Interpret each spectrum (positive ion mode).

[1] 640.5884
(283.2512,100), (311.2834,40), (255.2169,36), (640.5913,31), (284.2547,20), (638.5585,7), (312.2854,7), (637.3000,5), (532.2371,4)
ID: Best ion formula, uncertain: C39H78NO5+. Retention 303 s.

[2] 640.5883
(283.2509,100), (255.2171,35), (311.2865,34), (640.5887,31) [C39H78NO5+ (precursor)], (284.2535,20), (638.5602,8), (312.2888,6), (283.3001,4) [C19H39O+]
ID: Best ion formula, uncertain: C39H78NO5+. Retention 305 s.

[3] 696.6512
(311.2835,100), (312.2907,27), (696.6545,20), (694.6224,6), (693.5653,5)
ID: Best ion formula, uncertain: C43H86NO5+. A better scan would help confirm this. Retention 305 s.

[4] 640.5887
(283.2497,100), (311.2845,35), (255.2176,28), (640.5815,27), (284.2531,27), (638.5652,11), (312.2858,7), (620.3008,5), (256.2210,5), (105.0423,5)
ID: Best ion formula, uncertain: C39H78NO5+. Retention 308 s.

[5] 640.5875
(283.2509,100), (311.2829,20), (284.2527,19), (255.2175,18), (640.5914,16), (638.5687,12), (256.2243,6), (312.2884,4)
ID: Best ion formula, uncertain: C39H78NO5+. Retention 310 s.

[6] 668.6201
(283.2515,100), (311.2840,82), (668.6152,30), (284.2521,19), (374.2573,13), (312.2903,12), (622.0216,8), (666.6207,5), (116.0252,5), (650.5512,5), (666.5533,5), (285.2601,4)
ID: Best ion formula, uncertain: C41H82NO5+. This spectrum alone may not be enough to confirm it. Retention 313 s.

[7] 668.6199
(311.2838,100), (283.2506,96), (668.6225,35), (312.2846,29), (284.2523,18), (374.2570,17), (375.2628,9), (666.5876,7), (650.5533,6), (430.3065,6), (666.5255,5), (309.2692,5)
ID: Best ion formula, uncertain: C41H82NO5+. This spectrum alone may not be enough to confirm it. Retention 316 s.

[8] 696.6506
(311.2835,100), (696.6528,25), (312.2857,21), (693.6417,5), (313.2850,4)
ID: Best ion formula, uncertain: C43H86NO5+. A better scan would help confirm this. Retention 323 s.

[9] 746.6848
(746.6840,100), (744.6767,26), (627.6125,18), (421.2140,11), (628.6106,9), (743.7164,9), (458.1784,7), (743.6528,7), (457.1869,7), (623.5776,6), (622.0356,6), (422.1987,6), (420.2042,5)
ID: Best ion formula, uncertain: C51H88NO2+. A better scan would help confirm this. Retention 323 s.

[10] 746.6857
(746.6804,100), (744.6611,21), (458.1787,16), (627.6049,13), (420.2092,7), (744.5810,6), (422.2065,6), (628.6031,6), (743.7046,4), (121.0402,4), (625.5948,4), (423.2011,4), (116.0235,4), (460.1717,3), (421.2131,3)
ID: Best ion formula, uncertain: C51H88NO2+. A better scan would help confirm this. Retention 325 s.

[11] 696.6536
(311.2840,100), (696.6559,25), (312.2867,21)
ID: Best ion formula, uncertain: C43H86NO5+. A better scan would help confirm this. Retention 326 s.

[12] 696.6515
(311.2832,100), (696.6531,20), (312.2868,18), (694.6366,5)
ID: Best ion formula, uncertain: C43H86NO5+. A better scan would help confirm this. Retention 327 s.

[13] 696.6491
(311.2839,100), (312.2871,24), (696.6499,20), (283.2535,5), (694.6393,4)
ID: Best ion formula, uncertain: C43H86NO5+. A better scan would help confirm this. Retention 329 s.

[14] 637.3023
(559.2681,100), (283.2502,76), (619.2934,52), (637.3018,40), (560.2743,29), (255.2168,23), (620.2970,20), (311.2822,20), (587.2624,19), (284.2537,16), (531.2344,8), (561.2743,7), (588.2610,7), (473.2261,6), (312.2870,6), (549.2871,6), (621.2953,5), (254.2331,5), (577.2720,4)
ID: Likely formula C37H40N4O6 ([M+H]+, ion C37H41N4O6+). Retention 330 s.

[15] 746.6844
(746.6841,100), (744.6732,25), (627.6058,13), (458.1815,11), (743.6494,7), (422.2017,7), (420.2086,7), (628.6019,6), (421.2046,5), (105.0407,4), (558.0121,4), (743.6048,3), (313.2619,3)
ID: Best ion formula, uncertain: C51H88NO2+. A better scan would help confirm this. Retention 331 s.

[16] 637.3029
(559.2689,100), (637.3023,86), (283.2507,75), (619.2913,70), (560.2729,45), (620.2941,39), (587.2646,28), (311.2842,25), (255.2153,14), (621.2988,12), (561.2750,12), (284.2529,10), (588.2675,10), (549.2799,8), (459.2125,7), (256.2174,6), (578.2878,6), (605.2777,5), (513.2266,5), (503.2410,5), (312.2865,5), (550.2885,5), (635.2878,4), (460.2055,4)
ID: Likely formula C37H40N4O6 ([M+H]+, ion C37H41N4O6+). Retention 332 s.

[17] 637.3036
(559.2674,100) [C32H37N3O6+•], (619.2897,83) [C37H39N4O5+ loss of H2O], (283.2506,59), (637.3007,55) [C37H41N4O6+ (precursor)], (560.2726,31), (620.2932,24), (311.2839,20), (587.2599,19), (255.2183,18) [C13H27N4O+], (284.2559,14), (621.2979,11), (588.2654,9), (256.2188,7), (254.2326,5), (591.3069,5), (312.2812,4), (549.2582,4), (531.2528,4), (545.2558,4) [C34H33N4O3+ loss of C3H8O3]
ID: Likely formula C37H40N4O6 ([M+H]+, ion C37H41N4O6+). Retention 334 s.

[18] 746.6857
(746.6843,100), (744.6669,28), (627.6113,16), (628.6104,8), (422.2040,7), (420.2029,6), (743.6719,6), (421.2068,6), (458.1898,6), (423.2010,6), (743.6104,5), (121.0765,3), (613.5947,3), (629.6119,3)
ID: Best ion formula, uncertain: C51H88NO2+. A better scan would help confirm this. Retention 334 s.

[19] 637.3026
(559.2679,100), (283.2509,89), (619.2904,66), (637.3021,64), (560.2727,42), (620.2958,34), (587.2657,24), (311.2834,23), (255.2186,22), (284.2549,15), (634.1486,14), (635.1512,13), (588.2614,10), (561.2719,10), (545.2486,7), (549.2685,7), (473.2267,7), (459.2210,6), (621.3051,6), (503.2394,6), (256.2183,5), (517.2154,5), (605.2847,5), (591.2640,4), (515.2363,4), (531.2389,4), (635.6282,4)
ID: Likely formula C37H40N4O6 ([M+H]+, ion C37H41N4O6+). Retention 336 s.

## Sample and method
Acquired on: impact HD
Sample: run type: blank
Dataset: Moorena bouillonii extracts
Accession: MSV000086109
